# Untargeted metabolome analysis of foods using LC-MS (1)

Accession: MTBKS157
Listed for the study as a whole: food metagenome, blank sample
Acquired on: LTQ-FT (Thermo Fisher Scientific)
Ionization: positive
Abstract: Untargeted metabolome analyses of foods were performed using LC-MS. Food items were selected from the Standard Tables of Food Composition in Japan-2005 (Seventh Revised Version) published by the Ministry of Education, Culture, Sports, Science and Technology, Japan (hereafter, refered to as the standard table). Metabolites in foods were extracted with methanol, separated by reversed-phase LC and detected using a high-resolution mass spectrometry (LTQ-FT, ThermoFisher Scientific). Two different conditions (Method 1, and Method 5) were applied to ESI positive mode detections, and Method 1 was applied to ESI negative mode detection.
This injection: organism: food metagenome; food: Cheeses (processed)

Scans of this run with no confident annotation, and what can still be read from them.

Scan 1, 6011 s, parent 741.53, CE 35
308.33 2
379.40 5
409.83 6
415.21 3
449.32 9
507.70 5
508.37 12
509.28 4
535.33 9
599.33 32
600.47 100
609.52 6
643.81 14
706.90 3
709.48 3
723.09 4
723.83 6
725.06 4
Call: Tentative composition C41H75NO8P+. What was isolated is the M+1 isotope of that ion. Estimated probability 0.66.

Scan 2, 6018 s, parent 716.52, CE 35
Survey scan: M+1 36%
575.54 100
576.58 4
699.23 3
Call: Tentative composition C39H75NO8P+. A better scan would help confirm this. Estimated probability 0.86.

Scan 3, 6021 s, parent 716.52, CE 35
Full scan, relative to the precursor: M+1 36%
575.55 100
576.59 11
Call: Tentative composition C39H75NO8P+. A better scan would help confirm this. Estimated probability 0.83.

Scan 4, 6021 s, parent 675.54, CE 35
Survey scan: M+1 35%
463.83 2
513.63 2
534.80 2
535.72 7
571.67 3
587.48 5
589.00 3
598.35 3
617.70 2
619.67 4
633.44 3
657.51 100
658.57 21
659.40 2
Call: Reads as inorganic or metal-containing ion. Estimated probability 0.65.

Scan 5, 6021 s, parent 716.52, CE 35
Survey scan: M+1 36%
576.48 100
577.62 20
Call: Tentative composition C39H75NO8P+. A better scan would help confirm this.

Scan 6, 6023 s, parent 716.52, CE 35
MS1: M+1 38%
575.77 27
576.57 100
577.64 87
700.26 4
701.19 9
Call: Tentative composition C39H75NO8P+. A better scan would help confirm this.

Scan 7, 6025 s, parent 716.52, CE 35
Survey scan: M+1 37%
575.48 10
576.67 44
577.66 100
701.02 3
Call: Tentative composition C39H75NO8P+. A better scan would help confirm this.

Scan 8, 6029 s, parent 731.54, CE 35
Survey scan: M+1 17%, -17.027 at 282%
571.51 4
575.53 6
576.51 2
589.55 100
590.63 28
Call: Tentative composition C40H77NO8P+. What was isolated is the M+1 isotope of that ion. Estimated probability 0.83.

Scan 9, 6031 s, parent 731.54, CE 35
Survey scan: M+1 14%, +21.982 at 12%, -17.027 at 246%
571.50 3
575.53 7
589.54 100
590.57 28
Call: Tentative composition C40H77NO8P+. What was isolated is the M+1 isotope of that ion.

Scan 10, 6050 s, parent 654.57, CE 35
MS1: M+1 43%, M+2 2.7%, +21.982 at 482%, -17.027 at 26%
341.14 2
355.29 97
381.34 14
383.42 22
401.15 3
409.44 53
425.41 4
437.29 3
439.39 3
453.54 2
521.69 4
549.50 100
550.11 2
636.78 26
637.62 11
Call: Tentative composition C39H76NO6+. Estimated probability 0.64.

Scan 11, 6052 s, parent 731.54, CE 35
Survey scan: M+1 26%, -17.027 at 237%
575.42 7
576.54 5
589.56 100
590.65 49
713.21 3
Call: Tentative composition C40H77NO8P+. What was isolated is the M+1 isotope of that ion. Estimated probability 0.74.

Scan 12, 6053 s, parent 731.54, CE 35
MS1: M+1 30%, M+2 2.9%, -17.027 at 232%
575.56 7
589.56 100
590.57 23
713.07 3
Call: Tentative composition C40H77NO8P+. What was isolated is the M+1 isotope of that ion. Estimated probability 0.74.

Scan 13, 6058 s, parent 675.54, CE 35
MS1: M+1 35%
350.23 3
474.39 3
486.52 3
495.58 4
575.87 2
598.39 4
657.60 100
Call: Reads as inorganic or metal-containing ion. Estimated probability 0.65.

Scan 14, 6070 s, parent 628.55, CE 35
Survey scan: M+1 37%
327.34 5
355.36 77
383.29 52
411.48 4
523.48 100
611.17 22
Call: Tentative composition C37H74NO6+. Estimated probability 0.52.

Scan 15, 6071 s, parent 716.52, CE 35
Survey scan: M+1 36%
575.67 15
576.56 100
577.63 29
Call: Ion C39H75NO8P+, likely [M+H]+ of C39H74NO8P; structure open. A better scan would help confirm this. Estimated probability 0.75.

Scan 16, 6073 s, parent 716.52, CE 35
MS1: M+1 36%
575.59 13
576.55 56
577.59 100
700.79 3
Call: Tentative composition C39H75NO8P+. A better scan would help confirm this.

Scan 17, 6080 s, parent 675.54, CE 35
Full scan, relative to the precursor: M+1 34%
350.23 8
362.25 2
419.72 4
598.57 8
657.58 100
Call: Reads as inorganic or metal-containing ion. Estimated probability 0.65.

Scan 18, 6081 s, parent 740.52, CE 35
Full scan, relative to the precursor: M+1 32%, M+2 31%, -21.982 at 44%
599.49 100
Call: Tentative composition C41H75NO8P+. A better scan would help confirm this.

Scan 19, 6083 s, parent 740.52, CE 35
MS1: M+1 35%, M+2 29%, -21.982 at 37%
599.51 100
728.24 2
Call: Tentative composition C41H75NO8P+. Class: Glycerophospholipids. Estimated probability 0.72.

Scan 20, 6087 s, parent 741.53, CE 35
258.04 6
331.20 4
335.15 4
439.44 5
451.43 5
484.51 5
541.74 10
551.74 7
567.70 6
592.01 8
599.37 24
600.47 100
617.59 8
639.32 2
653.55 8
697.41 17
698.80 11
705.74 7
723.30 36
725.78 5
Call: Tentative composition C41H75NO8P+. What was isolated is the M+1 isotope of that ion. Estimated probability 0.62.

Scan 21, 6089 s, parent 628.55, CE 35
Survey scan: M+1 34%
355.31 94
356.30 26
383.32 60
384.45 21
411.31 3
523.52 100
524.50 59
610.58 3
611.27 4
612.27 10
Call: Tentative composition C37H74NO6+. A better scan would help confirm this.

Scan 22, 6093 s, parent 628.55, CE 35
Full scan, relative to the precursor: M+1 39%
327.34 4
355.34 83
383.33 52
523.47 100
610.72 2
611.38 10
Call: Tentative composition C37H74NO6+.
